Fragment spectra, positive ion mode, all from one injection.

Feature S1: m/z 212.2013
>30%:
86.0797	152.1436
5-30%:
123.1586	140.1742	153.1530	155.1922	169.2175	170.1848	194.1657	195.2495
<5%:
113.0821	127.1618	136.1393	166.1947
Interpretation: C13H26NO+; most likely C13H25NO as [M+H]+. No structure assigned. tR 1443 s.

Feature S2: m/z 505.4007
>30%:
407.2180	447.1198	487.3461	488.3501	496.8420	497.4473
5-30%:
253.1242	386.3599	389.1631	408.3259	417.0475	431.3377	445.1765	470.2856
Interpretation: Ion formula probably C30H53N2O4+. This scan alone may not settle the call. tR 1447 s.

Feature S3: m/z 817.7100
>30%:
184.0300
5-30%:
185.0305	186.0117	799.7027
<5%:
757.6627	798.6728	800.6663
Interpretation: Ion formula probably C47H96N2O6P+. What was isolated is the M+2 isotope of that ion. tR 1448 s.

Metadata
Species: Homo sapiens
Acquired on: LTQ Velos ETD
Sample: clinical group: reference population, no known metabolic disease; material: cerebrospinal fluid; method: LC-MS/MS lipidomics, positive mode
Dataset: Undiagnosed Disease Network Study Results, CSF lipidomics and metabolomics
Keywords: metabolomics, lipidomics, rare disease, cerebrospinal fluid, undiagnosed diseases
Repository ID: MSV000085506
